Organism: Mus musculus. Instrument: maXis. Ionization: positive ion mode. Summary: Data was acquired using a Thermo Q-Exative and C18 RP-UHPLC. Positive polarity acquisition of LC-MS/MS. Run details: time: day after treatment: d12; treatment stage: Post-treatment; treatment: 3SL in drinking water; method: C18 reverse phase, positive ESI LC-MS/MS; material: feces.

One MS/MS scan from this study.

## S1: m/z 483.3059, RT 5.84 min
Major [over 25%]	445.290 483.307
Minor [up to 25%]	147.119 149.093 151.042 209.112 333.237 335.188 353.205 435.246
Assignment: No annotation.
